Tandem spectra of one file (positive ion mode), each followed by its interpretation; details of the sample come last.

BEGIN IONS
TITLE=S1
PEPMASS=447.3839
95.0704 4
95.0867 6 C7H11+
97.1017 9 C7H13+
113.0604 5 C6H9O2+
127.0717 4
139.0763 5 C8H11O2+
145.9587 4
151.0755 13 C9H11O2+
153.0903 7 C9H13O2+
163.0755 5 C10H11O2+
165.0908 24 C10H13O2+
166.0903 5
168.1093 5
175.1500 6
179.1285 4
181.0824 8
187.0388 23
188.1049 8
189.0961 5
191.1031 5
198.0926 5
199.1101 4
203.0500 4
215.1415 8
216.1363 5
219.1469 4
221.1513 4
247.1728 4
387.3556 6
391.2360 7
401.3868 5
411.3715 4
429.3742 42 C29H49O2+
430.3688 4
445.2986 5
447.3819 100 precursor
END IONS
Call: Best ion formula, uncertain: C29H51O3+. RT = 11.4 min.
Structure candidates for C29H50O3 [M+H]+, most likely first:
- Tocopherylquinone, CC1=C(C)C(=O)C(CCC(C)(O)CCCC(C)CCCC(C)CCCC(C)C)=C(C)C1=O: 46%
- Cc1c(O)c(C)c2c(c1CO)OC(C)(CCCC(C)CCCC(C)CCCC(C)C)CC2: 9%
- Cc1c(C)c2c(c(C)c1O)CCC(C)(CCCC(C)CCCC(C)CCC(O)C(C)C)O2: 5%
- 13-hydroxy-alpha-tocopherol, Cc1c(C)c2c(c(C)c1O)CCC(C)(CCCC(C)CCCC(C)CCCC(C)CO)O2: 5%
- Cc1c(C)c2c(c(C)c1O)CCC(C)(CCCC(C)CCCC(C)CCCC(C)(C)O)O2: 4%
- not listed: 31%

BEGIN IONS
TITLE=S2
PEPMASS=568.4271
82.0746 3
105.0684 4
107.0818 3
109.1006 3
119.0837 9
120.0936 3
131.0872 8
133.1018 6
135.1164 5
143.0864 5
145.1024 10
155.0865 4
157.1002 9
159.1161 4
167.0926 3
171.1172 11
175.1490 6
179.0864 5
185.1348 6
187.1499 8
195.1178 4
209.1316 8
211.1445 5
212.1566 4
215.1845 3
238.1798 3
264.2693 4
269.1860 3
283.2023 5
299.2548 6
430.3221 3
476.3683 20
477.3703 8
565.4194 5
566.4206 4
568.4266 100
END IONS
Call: Fragments with one fitting formula: 171.1172 C13H15+, 155.0865 C12H11+, 145.1024 C11H13+, 143.0864 C11H11+, 133.1018 C10H13+. RT = 11.5 min

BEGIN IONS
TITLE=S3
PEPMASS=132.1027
86.0974 100 C5H12N+
87.1021 8
97.0133 8
100.0152 9
111.0174 6
111.0669 8
115.9589 4
132.1013 95 precursor
END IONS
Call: [M+H]+ of C6H13NO2; a weak lead is Leucine, CC(C)CC(N)C(=O)O or something close to it. Class: Carboxylic acids and derivatives. This scan alone may not settle the call. RT = 11.6 min.
Structure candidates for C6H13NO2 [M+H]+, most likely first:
- Leucine, CC(C)CC(N)C(=O)O: 57%
- Isoleucine, CCC(C)C(N)C(=O)O: 4%
- not listed: 39%

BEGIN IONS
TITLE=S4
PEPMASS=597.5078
81.0718 3
83.0859 3
95.0858 7 C7H11+
97.1002 3
99.0814 2
111.1167 8 C8H15+
119.0871 5
121.1007 4
123.1165 3
135.1168 4
139.1130 6 C9H15O+
147.1183 4
148.1242 2
149.1364 3
151.1121 3
151.1484 6 C11H19+
153.1281 4
165.1301 3
175.1457 3
179.1436 5 C12H19O+
185.1516 3
199.1740 3
217.1963 11 C16H25+
235.2054 13 C16H27O+
253.2162 20 C16H29O2+
254.2190 7
281.2480 9 C18H33O2+
299.2588 100 C18H35O3+
300.2595 15
594.4789 13
595.4620 2
597.5018 9
END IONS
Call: Best ion formula, uncertain: C36H69O6+. RT = 11.6 min

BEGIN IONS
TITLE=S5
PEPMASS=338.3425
81.0704 1 C6H9+
83.0887 2
93.0693 1 C7H9+
95.0842 2
97.1024 3 C7H13+
100.0747 1 C5H10NO+
109.0997 2
111.1171 2 C8H15+
114.0923 3 C6H12NO+
123.1169 2 C9H15+
125.0946 2
125.1344 1
128.1035 1
135.1148 1
142.1207 2
149.1340 1
165.1690 1
170.1561 1
177.1658 1
184.1682 2
189.1638 1
198.1871 2
199.9663 1
212.2014 2 C13H26NO+
226.2137 1
240.2329 1 C15H30NO+
241.2411 1
251.2377 1 C17H31O+
254.2495 2 C16H32NO+
254.2854 2 C17H36N+
268.2659 1 C17H34NO+
282.2836 1
303.3037 3 C22H39+
321.3151 11 C22H41O+
322.3214 4
338.3422 100 precursor
END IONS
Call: A weak lead: FA 22:1 amide, C22H43NO, [M+H]+. RT = 11.5 min

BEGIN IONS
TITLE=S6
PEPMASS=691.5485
131.0912 5
147.1165 9 C11H15+
159.1172 5 C12H15+
160.1205 2
161.1351 4
171.1384 3
173.1340 3
187.1499 5
199.1429 4
213.1630 5 C16H21+
227.1415 4
239.1816 3
245.1543 3
259.1681 3
264.2677 5
273.1852 5 C18H25O2+
283.2693 2
337.2556 7 C24H33O+
338.2652 2
355.1145 2
355.2622 100 C24H35O2+
356.2676 29
357.2639 6
373.2745 16 C24H37O3+
374.2779 6
409.3482 2
551.4974 3
637.5215 10 C42H69O4+
638.5118 7
655.5353 9 C42H71O5+
656.5336 3
670.5373 3
688.4338 5
688.4955 4
688.5440 2
689.5104 11
END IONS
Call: Ion C42H75O7+, likely [M+H]+ of C42H74O7; structure open. RT = 11.5 min.
Structure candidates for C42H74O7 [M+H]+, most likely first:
- CCCCCCC(O)CCCCCCCCCCC(=O)OC1CCC2(C)C(C1)CC(O)C1C2CC(O)C2(C)C(C(C)CCC(=O)O)CCC12 (in silico): 13%
- CC(CCC(=O)OCCCCCCCCCCCCCCCCCC(=O)O)C1CCC2C3C(O)CC4CC(O)CCC4(C)C3CC(O)C12C (in silico): 6%
- not listed: 81%

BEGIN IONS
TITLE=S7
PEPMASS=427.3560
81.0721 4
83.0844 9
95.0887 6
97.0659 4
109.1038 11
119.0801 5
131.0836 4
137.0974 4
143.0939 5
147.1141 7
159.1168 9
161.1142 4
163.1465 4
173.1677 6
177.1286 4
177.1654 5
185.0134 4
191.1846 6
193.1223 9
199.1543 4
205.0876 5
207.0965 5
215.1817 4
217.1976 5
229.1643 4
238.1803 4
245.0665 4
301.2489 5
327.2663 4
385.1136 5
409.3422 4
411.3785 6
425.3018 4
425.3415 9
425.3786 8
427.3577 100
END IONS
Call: Best ion formula, uncertain: C29H47O2+. RT = 11.6 min

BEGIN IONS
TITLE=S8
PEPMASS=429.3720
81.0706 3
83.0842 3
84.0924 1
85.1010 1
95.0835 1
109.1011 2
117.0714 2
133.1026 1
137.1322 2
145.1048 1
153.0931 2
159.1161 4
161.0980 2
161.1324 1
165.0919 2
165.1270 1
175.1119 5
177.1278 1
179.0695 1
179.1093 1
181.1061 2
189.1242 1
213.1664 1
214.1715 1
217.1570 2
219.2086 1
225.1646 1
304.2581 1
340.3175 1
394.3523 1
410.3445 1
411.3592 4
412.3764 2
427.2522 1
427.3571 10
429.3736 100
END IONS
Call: Ion C29H49O2+, likely [M+H]+ of C29H48O2; structure open. RT = 11.7 min

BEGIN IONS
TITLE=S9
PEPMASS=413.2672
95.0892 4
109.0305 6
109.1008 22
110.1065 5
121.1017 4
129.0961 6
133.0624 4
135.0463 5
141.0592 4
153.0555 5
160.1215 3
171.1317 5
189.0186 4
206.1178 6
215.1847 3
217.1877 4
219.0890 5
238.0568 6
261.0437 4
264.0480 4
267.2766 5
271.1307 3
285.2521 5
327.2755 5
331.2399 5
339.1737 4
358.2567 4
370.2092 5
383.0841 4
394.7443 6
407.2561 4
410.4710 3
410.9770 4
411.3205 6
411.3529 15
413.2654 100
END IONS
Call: Best ion formula, uncertain: C24H38NaO4+. This scan alone may not settle the call. RT = 11.6 min

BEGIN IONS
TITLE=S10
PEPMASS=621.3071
293.2129 1 C18H29O3+
352.2552 2
430.2110 2 C26H28N3O3+
431.0560 1
431.2010 2 C31H27O2+
432.1926 3 C25H26N3O4+
434.2042 2 C34H26+•
434.2384 2 C30H30N2O+•
445.2049 4
445.2447 2 C23H33N4O5+
446.2136 4 C31H28NO2+
447.1807 2 C28H23N4O2+
447.2212 2 C29H27N4O+
448.2186 2
459.2176 4
460.2292 3 C32H30NO2+
461.2379 5 C32H31NO2+•
481.4240 2
491.2514 1
505.2255 3
505.2575 2
506.2277 1
506.2713 2 C34H36NO3+
519.2462 2
533.2526 4 C33H33N4O3+
535.2713 2 C33H35N4O3+
547.2783 2
561.2857 12 C35H37N4O3+
562.2827 8 C36H38N2O4+•
593.2834 3
618.4184 2
618.4785 4
619.3461 2
619.4210 6
619.4911 15
621.3066 100 precursor
END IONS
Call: Best ion formula, uncertain: C37H41N4O5+. This scan alone may not settle the call. RT = 11.5 min.
Structure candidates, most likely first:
- C=Cc1c(C)c2cc3nc(c4c5[nH]c(cc6nc(cc1[nH]2)C(C)=C6CC)c(C)c5C(=C)C4(O)C(=O)OC)C(CCC(=O)OCC)C3 as [M+H]+: 27%
- C=Cc1c(C)c2cc3nc(c(CC(=O)OC)c4nc(cc5[nH]c(cc1[nH]2)c(C)c5CC)C(C)=C4C(=O)OC)C(CCC(=O)OC)C3C as [M+H-H2O]+: 4%
- not listed: 69%

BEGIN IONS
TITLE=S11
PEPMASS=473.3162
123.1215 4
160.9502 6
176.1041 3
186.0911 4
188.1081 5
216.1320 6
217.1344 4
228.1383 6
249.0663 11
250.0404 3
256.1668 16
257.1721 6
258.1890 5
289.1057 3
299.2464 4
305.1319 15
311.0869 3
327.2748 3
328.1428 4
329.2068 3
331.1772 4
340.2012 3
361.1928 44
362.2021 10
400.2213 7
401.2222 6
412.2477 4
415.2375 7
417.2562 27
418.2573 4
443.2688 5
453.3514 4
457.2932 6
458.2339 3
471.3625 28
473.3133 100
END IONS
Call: Neutral losses: C4H8 to 417.2562. RT = 11.7 min

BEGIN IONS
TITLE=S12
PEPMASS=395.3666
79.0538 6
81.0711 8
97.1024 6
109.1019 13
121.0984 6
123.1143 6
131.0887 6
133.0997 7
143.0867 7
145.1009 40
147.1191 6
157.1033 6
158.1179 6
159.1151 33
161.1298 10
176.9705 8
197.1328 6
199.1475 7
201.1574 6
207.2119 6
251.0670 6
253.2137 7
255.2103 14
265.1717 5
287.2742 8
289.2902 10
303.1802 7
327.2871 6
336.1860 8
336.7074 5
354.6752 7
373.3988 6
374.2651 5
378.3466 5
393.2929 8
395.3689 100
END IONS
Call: Ion formula C29H47+; adduct and structure open. RT = 11.5 min

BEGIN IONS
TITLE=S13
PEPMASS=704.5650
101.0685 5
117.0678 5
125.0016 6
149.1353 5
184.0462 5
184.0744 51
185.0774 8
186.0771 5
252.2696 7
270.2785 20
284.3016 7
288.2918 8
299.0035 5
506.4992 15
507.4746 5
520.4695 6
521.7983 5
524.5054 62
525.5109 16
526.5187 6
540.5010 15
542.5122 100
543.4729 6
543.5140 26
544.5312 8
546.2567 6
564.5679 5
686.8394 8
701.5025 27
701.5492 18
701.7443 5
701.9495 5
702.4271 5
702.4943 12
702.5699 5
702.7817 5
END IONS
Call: Neutral losses: C6H10O5 to 542.5122, C6H12O6 to 524.5054. Candidate ion formulas, none certain: C39H78NO9+ 0.42. RT = 11.6 min

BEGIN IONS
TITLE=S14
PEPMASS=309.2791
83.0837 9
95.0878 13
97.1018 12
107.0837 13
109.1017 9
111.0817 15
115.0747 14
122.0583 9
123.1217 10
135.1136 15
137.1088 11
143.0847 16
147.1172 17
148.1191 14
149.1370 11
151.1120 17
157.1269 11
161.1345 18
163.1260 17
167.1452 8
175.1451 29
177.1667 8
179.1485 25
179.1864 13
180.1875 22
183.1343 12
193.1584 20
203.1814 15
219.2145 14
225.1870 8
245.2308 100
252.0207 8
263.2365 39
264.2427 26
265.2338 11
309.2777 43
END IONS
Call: Ion formula C20H37O2+; adduct and structure open. Much of the strong signal is not assigned to this ion. RT = 11.7 min

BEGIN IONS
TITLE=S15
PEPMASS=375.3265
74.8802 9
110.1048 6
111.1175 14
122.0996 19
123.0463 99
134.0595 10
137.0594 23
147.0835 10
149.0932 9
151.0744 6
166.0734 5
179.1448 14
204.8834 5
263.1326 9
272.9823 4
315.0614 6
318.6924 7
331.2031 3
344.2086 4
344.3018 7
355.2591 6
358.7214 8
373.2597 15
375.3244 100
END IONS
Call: Best ion formula, uncertain: C25H43O2+. RT = 11.5 min

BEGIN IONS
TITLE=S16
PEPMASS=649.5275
123.1198 8
170.9941 3
190.9264 3
193.0831 3
202.1198 4
209.1508 4
227.1444 3
270.2690 4
280.2614 4
284.2928 5
305.2523 3
307.7060 4
309.2067 3
355.1911 4
401.1363 3
416.2781 3
423.1902 4
482.2742 4
490.4955 4
491.4987 3
508.5086 100 C33H66NO2+
509.5092 47
511.5118 4
527.4060 3
559.3694 4
567.4744 3
630.6293 3
631.4745 5
645.4964 3
646.4778 6
646.5231 6
647.4271 7
647.4501 9
647.5035 10
647.5539 6
649.5250 49 precursor
END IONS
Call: Probably PE-Cer 33:0;O2, C35H73N2O6P, as [M+H]+. RT = 11.7 min

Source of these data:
Sample origin: Mus musculus
MS platform: maXis
Preparation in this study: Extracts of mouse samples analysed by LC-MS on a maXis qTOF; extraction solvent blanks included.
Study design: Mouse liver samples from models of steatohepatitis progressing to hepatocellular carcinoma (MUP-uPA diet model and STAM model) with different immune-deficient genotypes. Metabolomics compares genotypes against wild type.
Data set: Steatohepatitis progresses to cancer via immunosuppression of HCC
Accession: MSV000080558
